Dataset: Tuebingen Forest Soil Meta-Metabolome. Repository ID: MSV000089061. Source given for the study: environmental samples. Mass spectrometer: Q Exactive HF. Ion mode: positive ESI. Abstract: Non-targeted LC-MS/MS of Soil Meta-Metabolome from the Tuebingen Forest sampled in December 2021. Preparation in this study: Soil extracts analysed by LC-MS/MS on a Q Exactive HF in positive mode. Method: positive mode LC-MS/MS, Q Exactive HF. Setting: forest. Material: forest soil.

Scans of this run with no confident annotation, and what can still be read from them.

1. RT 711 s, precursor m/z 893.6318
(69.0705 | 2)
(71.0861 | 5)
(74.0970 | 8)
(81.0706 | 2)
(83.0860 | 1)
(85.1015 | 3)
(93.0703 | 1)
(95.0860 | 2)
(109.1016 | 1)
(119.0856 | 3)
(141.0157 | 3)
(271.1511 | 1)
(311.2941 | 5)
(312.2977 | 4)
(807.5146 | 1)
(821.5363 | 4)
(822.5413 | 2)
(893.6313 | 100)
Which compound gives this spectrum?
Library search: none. No confident formula. Low-mass fragments fit 119.0856 C9H11+, 109.1016 C8H13+, 95.0860 C7H11+, 93.0703 C7H9+, 85.1015 C6H13+, 83.0860 C6H11+, 74.0970 C4H12N+.

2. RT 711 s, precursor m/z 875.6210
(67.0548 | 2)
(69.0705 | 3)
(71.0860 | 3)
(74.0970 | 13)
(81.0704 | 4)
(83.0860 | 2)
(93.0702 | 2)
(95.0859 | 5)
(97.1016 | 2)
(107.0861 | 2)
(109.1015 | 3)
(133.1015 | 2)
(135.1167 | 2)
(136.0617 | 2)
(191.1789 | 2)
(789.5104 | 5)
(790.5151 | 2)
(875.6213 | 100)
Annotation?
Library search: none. No confident formula. Low-mass fragments fit 109.1015 C8H13+, 107.0861 C8H11+, 97.1016 C7H13+, 95.0859 C7H11+, 93.0702 C7H9+, 83.0860 C6H11+, 81.0704 C6H9+, 74.0970 C4H12N+, 71.0860 C5H11+.

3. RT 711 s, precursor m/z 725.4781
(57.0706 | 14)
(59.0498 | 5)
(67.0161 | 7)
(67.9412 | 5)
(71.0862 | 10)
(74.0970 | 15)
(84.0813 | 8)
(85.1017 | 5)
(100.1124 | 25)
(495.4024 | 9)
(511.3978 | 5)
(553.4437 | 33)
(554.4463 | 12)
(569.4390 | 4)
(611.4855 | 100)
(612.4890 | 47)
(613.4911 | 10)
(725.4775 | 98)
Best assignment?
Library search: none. No confident formula. Low-mass fragments fit 100.1124 C6H14N+, 85.1017 C6H13+, 84.0813 C5H10N+.

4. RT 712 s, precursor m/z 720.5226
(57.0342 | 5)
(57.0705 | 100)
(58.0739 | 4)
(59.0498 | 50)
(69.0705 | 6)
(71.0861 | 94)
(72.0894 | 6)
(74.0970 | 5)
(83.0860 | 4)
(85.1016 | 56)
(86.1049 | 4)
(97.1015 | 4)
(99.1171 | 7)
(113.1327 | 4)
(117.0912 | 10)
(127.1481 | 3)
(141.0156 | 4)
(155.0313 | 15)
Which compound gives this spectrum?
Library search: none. No confident formula. Low-mass fragments fit 117.0912 C6H13O2+, 99.1171 C7H15+, 85.1016 C6H13+, 74.0970 C4H12N+, 71.0861 C5H11+.

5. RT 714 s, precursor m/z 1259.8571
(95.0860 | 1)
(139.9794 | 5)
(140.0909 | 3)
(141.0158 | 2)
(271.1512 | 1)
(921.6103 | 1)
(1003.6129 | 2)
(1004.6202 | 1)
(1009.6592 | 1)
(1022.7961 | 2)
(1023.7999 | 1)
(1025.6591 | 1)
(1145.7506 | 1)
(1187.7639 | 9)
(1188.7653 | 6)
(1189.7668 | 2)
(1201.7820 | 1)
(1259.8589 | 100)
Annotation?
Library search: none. No confident formula. Low-mass fragments fit 95.0860 C7H11+.

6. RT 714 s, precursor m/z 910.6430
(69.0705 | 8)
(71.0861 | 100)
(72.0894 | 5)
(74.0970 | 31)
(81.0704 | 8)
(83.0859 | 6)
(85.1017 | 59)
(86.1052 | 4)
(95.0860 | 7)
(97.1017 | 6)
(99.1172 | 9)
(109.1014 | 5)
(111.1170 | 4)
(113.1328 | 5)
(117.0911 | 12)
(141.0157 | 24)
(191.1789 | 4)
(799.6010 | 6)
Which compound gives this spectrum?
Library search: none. No confident formula. Low-mass fragments fit 117.0911 C6H13O2+, 113.1328 C8H17+, 109.1014 C8H13+, 99.1172 C7H15+, 97.1017 C7H13+, 95.0860 C7H11+, 85.1017 C6H13+, 83.0859 C6H11+, 81.0704 C6H9+, 74.0970 C4H12N+.

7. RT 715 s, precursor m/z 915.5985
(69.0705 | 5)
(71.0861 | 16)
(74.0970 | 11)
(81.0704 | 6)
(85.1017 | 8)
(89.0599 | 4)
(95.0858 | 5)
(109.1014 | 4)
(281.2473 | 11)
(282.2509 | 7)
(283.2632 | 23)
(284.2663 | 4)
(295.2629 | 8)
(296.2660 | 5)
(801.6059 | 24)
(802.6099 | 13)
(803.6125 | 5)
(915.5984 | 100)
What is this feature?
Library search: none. No confident formula. Low-mass fragments fit 109.1014 C8H13+, 95.0858 C7H11+, 89.0599 C4H9O2+, 85.1017 C6H13+, 81.0704 C6H9+, 74.0970 C4H12N+.

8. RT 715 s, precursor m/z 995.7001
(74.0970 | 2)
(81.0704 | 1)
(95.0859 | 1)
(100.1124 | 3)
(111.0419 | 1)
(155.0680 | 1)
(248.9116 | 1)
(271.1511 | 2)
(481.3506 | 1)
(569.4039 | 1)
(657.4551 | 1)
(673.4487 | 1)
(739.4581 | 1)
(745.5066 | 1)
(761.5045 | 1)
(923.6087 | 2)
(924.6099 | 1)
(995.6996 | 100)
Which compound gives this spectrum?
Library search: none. No confident formula. Low-mass fragments fit 100.1124 C6H14N+, 95.0859 C7H11+, 81.0704 C6H9+, 74.0970 C4H12N+.

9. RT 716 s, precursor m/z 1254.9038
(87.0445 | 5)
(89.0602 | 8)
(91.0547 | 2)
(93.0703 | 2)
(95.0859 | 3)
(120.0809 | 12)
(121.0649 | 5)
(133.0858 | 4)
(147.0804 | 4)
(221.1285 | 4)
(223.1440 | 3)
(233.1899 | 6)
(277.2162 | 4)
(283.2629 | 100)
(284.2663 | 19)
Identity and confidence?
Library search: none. No confident formula. Low-mass fragments fit 120.0809 C8H10N+, 89.0602 C4H9O2+, 87.0445 C4H7O2+.

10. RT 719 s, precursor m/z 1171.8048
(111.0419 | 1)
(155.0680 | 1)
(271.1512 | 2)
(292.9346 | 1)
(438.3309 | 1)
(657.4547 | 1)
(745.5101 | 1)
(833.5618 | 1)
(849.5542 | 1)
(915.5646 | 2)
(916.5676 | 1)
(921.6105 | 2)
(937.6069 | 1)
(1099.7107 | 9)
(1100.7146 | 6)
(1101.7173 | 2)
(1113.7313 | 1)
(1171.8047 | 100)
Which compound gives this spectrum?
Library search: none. No confident formula.

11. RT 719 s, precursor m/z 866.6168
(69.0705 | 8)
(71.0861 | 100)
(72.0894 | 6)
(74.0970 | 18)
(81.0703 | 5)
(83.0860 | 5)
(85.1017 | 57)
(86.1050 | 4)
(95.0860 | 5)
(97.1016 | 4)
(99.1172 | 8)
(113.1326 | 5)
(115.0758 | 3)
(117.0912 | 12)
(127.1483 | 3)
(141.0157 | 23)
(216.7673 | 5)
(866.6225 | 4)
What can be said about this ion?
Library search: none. No confident formula. Low-mass fragments fit 117.0912 C6H13O2+, 99.1172 C7H15+, 95.0860 C7H11+, 85.1017 C6H13+, 83.0860 C6H11+, 74.0970 C4H12N+.

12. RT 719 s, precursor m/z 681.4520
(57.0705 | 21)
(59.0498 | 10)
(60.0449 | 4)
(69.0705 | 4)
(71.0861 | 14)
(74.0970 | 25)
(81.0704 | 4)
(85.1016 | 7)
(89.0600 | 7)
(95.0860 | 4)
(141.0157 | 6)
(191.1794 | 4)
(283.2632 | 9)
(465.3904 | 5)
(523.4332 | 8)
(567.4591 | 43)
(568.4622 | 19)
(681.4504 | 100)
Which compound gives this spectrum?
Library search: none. No confident formula. Low-mass fragments fit 95.0860 C7H11+, 89.0600 C4H9O2+, 85.1016 C6H13+, 81.0704 C6H9+, 74.0970 C4H12N+, 71.0861 C5H11+, 60.0449 C2H6NO+.

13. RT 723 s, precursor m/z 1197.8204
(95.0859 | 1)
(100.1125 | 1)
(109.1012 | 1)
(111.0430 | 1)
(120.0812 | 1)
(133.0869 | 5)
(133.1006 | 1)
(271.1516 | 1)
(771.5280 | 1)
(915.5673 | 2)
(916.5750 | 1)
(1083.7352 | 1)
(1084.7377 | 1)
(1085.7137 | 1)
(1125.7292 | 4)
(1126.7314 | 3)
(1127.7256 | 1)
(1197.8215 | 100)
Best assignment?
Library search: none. No confident formula. Low-mass fragments fit 120.0812 C8H10N+, 109.1012 C8H13+, 100.1125 C6H14N+, 95.0859 C7H11+.

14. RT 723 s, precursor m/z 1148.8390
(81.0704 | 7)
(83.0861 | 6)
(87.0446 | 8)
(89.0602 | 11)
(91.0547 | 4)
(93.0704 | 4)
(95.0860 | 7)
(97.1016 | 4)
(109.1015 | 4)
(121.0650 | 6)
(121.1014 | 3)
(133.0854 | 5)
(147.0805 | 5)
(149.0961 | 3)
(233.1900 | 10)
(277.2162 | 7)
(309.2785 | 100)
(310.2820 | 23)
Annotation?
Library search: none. No confident formula. Low-mass fragments fit 121.0650 C8H9O+, 95.0860 C7H11+, 89.0602 C4H9O2+, 87.0446 C4H7O2+, 83.0861 C6H11+, 81.0704 C6H9+.

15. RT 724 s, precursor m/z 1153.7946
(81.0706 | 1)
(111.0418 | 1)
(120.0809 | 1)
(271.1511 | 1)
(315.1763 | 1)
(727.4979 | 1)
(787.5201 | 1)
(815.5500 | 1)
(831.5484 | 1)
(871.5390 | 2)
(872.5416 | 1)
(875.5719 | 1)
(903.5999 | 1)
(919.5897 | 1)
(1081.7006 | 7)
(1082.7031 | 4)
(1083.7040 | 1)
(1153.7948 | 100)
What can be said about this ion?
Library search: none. No confident formula. Low-mass fragments fit 120.0809 C8H10N+.

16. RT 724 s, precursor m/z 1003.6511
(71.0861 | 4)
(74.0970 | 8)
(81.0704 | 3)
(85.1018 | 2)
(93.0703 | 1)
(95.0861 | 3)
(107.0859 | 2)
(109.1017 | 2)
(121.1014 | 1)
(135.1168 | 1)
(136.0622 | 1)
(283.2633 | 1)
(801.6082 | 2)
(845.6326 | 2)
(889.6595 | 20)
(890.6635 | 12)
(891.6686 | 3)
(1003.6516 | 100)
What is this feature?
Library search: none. No confident formula. Low-mass fragments fit 109.1017 C8H13+, 107.0859 C8H11+, 95.0861 C7H11+, 93.0703 C7H9+, 81.0704 C6H9+.

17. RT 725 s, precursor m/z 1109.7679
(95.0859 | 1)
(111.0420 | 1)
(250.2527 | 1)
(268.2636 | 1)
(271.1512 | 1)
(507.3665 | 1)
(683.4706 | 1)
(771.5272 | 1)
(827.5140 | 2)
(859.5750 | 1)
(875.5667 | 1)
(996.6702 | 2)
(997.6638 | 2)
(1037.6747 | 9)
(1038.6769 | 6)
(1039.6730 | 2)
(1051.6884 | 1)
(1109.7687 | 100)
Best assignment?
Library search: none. No confident formula. Low-mass fragments fit 95.0859 C7H11+.

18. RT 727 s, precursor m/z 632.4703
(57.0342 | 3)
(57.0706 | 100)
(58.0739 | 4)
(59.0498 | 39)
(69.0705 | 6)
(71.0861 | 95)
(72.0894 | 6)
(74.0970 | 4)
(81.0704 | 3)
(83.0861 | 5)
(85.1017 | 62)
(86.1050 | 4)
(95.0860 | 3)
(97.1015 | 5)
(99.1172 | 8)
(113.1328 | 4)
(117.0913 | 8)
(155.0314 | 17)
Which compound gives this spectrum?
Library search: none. No confident formula. Low-mass fragments fit 117.0913 C6H13O2+, 99.1172 C7H15+, 97.1015 C7H13+, 85.1017 C6H13+.

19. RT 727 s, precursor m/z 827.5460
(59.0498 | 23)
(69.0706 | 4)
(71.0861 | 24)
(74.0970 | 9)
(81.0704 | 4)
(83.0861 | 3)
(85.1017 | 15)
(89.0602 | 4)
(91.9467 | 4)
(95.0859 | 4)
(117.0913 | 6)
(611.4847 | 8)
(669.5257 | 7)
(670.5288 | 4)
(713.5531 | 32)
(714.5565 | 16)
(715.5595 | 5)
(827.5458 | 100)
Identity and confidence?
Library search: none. No confident formula. Low-mass fragments fit 117.0913 C6H13O2+, 95.0859 C7H11+, 89.0602 C4H9O2+, 85.1017 C6H13+, 83.0861 C6H11+, 81.0704 C6H9+.

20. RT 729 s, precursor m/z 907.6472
(71.0861 | 6) [C5H11+]
(74.0970 | 4)
(85.1017 | 3) [C6H13+]
(95.0860 | 1) [C7H11+]
(100.9581 | 3)
(111.0419 | 2) [C4H8NaO2+]
(141.0159 | 2) [C4H6NaO4+]
(155.0677 | 1) [C6H12NaO3+]
(271.1507 | 2)
(292.2375 | 1)
(393.2970 | 1) [C22H42NaO4+]
(409.2905 | 1) [C31H37+]
(481.3492 | 1) [C26H50NaO6+]
(569.4017 | 1) [C30H58NaO8+]
(585.4008 | 1) [C32H57O9+]
(651.4087 | 1) [C34H60NaO10+]
(657.4550 | 1) [C34H66NaO10+]
(907.6475 | 100) [C50H92NaO12+ (precursor)]
What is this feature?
Tentatively CCCCCCCCCCCCCCCC(=O)OCCOCCOCCOCCOCCOCCOCCOCCOCCOCCOc1ccc(CCCCCCCC)cc1 or a related isomer (C50H92O12, [M+Na]+). This ion alone may not settle the call. (p = 0.62)

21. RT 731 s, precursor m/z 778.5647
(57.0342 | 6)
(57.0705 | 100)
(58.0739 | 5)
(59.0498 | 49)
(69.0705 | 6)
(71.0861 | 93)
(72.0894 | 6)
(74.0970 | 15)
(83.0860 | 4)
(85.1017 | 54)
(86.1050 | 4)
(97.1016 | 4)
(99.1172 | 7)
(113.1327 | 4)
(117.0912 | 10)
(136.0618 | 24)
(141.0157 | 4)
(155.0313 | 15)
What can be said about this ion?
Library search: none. No confident formula. Low-mass fragments fit 117.0912 C6H13O2+, 99.1172 C7H15+, 85.1017 C6H13+, 74.0970 C4H12N+.

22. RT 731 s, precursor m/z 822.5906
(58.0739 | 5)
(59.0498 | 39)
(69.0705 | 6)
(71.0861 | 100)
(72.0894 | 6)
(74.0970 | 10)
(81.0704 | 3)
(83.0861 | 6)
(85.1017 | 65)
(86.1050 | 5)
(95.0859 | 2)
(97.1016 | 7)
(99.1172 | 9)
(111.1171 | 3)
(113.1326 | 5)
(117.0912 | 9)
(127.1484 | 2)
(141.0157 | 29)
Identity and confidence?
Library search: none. No confident formula. Low-mass fragments fit 117.0912 C6H13O2+, 99.1172 C7H15+, 97.1016 C7H13+, 85.1017 C6H13+, 83.0861 C6H11+.

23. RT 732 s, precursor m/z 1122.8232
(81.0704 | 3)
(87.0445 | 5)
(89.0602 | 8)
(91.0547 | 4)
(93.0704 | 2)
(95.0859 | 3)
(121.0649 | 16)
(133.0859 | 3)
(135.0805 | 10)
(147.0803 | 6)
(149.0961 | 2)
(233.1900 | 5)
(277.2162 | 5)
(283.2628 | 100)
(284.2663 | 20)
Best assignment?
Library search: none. No confident formula. Low-mass fragments fit 147.0803 C10H11O+, 135.0805 C9H11O+, 121.0649 C8H9O+, 89.0602 C4H9O2+.

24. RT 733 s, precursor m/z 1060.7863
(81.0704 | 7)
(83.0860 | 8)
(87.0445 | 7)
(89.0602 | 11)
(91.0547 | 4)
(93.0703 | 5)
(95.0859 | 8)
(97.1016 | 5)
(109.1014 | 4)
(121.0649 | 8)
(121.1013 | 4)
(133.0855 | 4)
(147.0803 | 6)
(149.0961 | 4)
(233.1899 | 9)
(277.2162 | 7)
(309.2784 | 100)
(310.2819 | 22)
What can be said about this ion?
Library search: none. No confident formula. Low-mass fragments fit 147.0803 C10H11O+, 121.0649 C8H9O+, 95.0859 C7H11+, 89.0602 C4H9O2+, 87.0445 C4H7O2+, 83.0860 C6H11+, 81.0704 C6H9+.

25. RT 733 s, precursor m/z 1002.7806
(71.0861 | 4) [C5H11+]
(74.0970 | 100) [C4H12N+]
(75.1003 | 4)
(85.1016 | 2)
(89.0601 | 2)
(283.2629 | 13) [C18H35O2+]
(297.2792 | 3)
(889.6581 | 2)
Identity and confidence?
Tentatively the lipid Hex2Cer 44:1;O2 (C56H107NO13, [M+H]+). (p = 0.53)
